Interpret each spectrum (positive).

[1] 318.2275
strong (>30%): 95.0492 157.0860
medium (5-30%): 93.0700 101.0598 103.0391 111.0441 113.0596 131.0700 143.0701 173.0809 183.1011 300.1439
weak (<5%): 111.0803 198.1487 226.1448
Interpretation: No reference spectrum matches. Tentative formulas, best first: C16H32NO5+ (87% of fragment height). Assuming C16H32NO5+: fragments: 198.1487 C11H20NO2+, 173.0809 C8H13O4+, 157.0860 C8H13O3+, 143.0701 C7H11O3+, 131.0700 C6H11O3+, 113.0596 C6H9O2+, 111.0803 C7H11O+, 111.0441 C6H7O2+, 103.0391 C4H7O3+, 101.0598 C5H9O2+, 95.0492 C6H7O+, 93.0700 C7H9+. RT = 490 s

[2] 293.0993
strong (>30%): 125.0597 [C7H9O2+] 169.0472 [C6H10NaO4+] 293.0977 [C13H18NaO6+ (precursor)]
medium (5-30%): 97.0648 [C6H9O+]
Interpretation: Likely formula C13H18O6 ([M+Na]+, ion C13H18NaO6+). Confidence 0.71. RT = 499 s

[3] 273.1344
strong (>30%): 113.0597 [C6H9O2+]
medium (5-30%): 85.0649 [C5H9O+] 95.0492 [C6H7O+] 111.0441 [C6H7O2+] 129.0546 [C6H9O3+] 145.0859 [C7H13O3+]
weak (<5%): 141.0911 [C8H13O2+]
Interpretation: Tentative composition C13H21O6+. Confidence 0.88. RT = 500 s

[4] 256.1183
strong (>30%): 121.0647 [C8H9O+] 137.0597 [C8H9O2+] 179.0701 [C10H11O3+] 211.1440
medium (5-30%): 86.0965 [C5H12N+] 119.0489 [C8H7O+] 143.0815 183.1496 197.0799 [C10H13O4+] 221.0805 [C12H13O4+] 221.1170 232.9277 256.1189 [C12H18NO5+ (precursor)]
weak (<5%): 111.0441 [C6H7O2+] 211.0974 [C11H15O4+] 239.0911 [C12H15O5+] 250.9391
Interpretation: Tentative composition C12H18NO5+. Confidence 0.51. RT = 519 s

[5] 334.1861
strong (>30%): 99.0439 [C5H7O2+] 111.0442 [C6H7O2+] 117.0547 [C5H9O3+] 129.0547 [C6H9O3+]
medium (5-30%): 97.0650 [C6H9O+] 101.0598 [C5H9O2+] 113.0602 [C6H9O2+] 125.0599 [C7H9O2+] 143.0703 [C7H11O3+] 185.0812 [C9H13O4+] 208.9837 227.0916 245.1020 [C11H17O6+] 257.1037
Interpretation: Likely formula C15H24O7 ([M+NH4]+, ion C15H28NO7+). Confidence 0.84. RT = 502 s

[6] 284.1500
strong (>30%): 284.1486 [C14H22NO5+ (precursor)]
medium (5-30%): 125.0592 [C7H9O2+] 184.0965 [C9H14NO3+] 227.9569 238.1423
Interpretation: Tentative composition C14H22NO5+. Confidence 0.61. RT = 515 s

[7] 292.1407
strong (>30%): 228.1233 274.1288 292.1406
medium (5-30%): 99.0442 140.1064 142.1227 171.1019 186.1129 200.1283
Interpretation: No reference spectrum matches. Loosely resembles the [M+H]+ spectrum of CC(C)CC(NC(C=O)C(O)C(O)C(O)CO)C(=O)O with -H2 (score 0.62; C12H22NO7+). Tentative formulas, best first: C12H22NO7+ (94% of fragment height). Top candidate: [M+H]+ of C12H21NO7. Assuming C12H22NO7+: fragments: 274.1288 C12H20NO6+, 228.1233 C11H18NO4+, 200.1283 C10H18NO3+, 186.1129 C9H16NO3+, 171.1019 C9H15O3+, 142.1227 C8H16NO+, 140.1064 C8H14NO+, 99.0442 C5H7O2+. RT = 503 s

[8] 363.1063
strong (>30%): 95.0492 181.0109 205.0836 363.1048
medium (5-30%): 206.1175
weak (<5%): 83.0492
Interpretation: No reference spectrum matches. Tentative formulas, best first: C12H20N4O7P+ (77% of fragment height). Small ions: 95.0492 C6H7O+, 83.0492 C5H7O+. RT = 508 s

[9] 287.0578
strong (>30%): 269.0476 [C15H10ClN2O+] 287.0579 [C15H12ClN2O2+ (precursor)]
medium (5-30%): 141.0911 241.0529 [C14H10ClN2+]
weak (<5%): 86.0967 87.0443 [C4H7O2+] 101.0596 111.0441 [C6H7O2+] 124.9524 127.0389 128.1070 129.0547 141.0548 246.1078
Interpretation: Tentative composition C15H12ClN2O2+. Confidence 0.80. RT = 490 s

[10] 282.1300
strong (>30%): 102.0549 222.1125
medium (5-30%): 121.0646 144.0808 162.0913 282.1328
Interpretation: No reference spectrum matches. Formula: undetermined. Small ions: 144.0808 C10H10N+, 102.0549 C4H8NO2+. RT = 488 s

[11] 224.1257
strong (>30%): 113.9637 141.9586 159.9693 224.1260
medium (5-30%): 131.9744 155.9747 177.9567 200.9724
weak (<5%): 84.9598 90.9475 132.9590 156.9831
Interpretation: Likely inorganic or metal-containing ion. Confidence 0.80. RT = 489 s

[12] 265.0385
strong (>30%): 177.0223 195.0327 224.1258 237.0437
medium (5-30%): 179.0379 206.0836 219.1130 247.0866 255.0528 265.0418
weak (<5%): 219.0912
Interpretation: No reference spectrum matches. Tentative formulas, best first: C10H9N4O3S+ (57% of fragment height); C9H13O7S+ (55% of fragment height). Top candidate: [M+H]+ of C10H8N4O3S. Assuming C10H9N4O3S+: fragment formulas: 237.0437 C9H9N4O2S+, 195.0327 C7H7N4OS+, 179.0379 C7H7N4S+, 177.0223 C7H5N4S+. Precursor loses CO to 237.0437. RT = 488 s

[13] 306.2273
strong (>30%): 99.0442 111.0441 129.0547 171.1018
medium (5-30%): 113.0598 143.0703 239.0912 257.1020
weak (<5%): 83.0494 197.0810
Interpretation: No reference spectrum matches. Tentative formulas, best first: C15H32NO5+ (58% of fragment height). Small ions: 99.0442 C5H7O2+. RT = 504 s

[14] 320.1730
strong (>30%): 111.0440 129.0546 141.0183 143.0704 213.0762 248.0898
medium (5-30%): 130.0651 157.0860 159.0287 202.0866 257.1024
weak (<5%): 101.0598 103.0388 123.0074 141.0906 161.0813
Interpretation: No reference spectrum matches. Formula: undetermined. Small ions: 157.0860 C8H13O3+, 143.0704 C7H11O3+, 130.0651 C9H8N+, 129.0546 C6H9O3+, 111.0440 C6H7O2+. RT = 500 s

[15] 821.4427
strong (>30%): 169.1335 [C9H17N2O+] 215.1390 [C10H19N2O3+] 437.2030
medium (5-30%): 86.0964 [C5H12N+] 127.0865 [C6H11N2O+] 155.0814 [C7H11N2O2+] 197.1286 [C10H17N2O2+] 272.1602 [C12H22N3O4+] 338.1344 385.2433 409.2071 550.2823 607.3099
weak (<5%): 581.3661
Interpretation: Likely formula C38H60N8O12 ([M+H]+, ion C38H61N8O12+). Confidence 0.89. RT = 515 s.
Chance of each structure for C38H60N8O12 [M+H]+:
CC(C)CC(NC(=O)C(NC(=O)C1CCCN1C(=O)C(CCC(=O)O)NC(=O)C1CCC(=O)N1)C(C)C)C(=O)NCC(=O)N1CCCC1C(=O)NC(C(=O)O)C(C)C (in silico): 20%
none of these: 80%

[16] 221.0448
strong (>30%): 221.0448 [C11H9O5+ (precursor)]
medium (5-30%): 90.9767 119.0493 [C8H7O+] 147.0441 [C9H7O2+] 175.0390 [C10H7O3+] 193.0499 [C10H9O4+] 203.0340 [C11H7O4+]
weak (<5%): 91.0543 [C7H7+] 95.0492 123.0442 [C7H7O2+] 123.0808 203.1182
Interpretation: Likely formula C11H8O5 ([M+H]+, ion C11H9O5+). Confidence 0.86. RT = 495 s

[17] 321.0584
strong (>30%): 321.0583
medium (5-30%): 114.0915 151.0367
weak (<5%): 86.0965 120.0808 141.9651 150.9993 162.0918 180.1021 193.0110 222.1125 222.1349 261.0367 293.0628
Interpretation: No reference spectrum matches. Formula: undetermined. Precursor loses CO to 293.0628, C2H4O2 to 261.0367. Small ions: 120.0808 C8H10N+, 114.0915 C6H12NO+, 86.0965 C5H12N+. RT = 511 s

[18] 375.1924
strong (>30%): 178.0863 [C10H12NO2+] 257.1284 [C15H17N2O2+] 303.1337 [C16H19N2O4+]
medium (5-30%): 107.0490 [C7H7O+] 147.0442 [C9H7O2+] 160.0759 [C10H10NO+] 169.0973 [C8H13N2O2+] 197.0924 [C9H13N2O3+] 285.1231 [C16H17N2O3+] 375.1918 [C20H27N2O5+ (precursor)]
weak (<5%): 152.0345 [C7H6NO3+]
Interpretation: Tentative composition C20H27N2O5+. Confidence 0.71. RT = 504 s

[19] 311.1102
strong (>30%): 311.1095 [C13H20NaO7+ (precursor)]
medium (5-30%): 111.0441 [C6H7O2+] 141.0908 [C8H13O2+] 183.0629 [C7H12NaO4+] 202.0865
weak (<5%): 101.0600 [C5H9O2+] 107.8769 129.0548 [C6H9O3+] 138.0914 166.0860 183.1011 [C10H15O3+] 194.0278 211.0954 [C11H15O4+] 234.0542 293.0981 [C13H18NaO6+]
Interpretation: Tentative composition C13H20NaO7+. This scan alone may not settle the call. Confidence 0.81. RT = 511 s

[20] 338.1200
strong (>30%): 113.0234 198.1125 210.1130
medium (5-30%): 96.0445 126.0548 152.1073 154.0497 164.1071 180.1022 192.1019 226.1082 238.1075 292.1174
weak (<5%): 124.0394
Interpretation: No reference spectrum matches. Tentative formulas, best first: C14H21NNaO7+ (89% of fragment height). Small ions: 164.1071 C10H14NO+, 152.1073 C9H14NO+, 113.0234 C5H5O3+, 96.0445 C5H6NO+. RT = 512 s

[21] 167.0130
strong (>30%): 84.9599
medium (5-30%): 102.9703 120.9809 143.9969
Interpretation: Likely inorganic or metal-containing ion. Confidence 0.80. RT = 496 s

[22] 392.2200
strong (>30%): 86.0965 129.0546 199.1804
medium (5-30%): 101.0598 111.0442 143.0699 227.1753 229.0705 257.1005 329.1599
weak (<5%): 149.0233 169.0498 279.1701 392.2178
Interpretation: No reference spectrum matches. Formula: undetermined. Small ions: 111.0442 C6H7O2+, 101.0598 C5H9O2+, 86.0965 C5H12N+. RT = 487 s

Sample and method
Organism: Serratia plymuthica
Acquired on: Q-Exactive
Preparation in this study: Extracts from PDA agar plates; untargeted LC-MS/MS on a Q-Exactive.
Medium: PDA agar
Treatment: monoculture
Title: Fusarium - Serratia Interaction
Tags: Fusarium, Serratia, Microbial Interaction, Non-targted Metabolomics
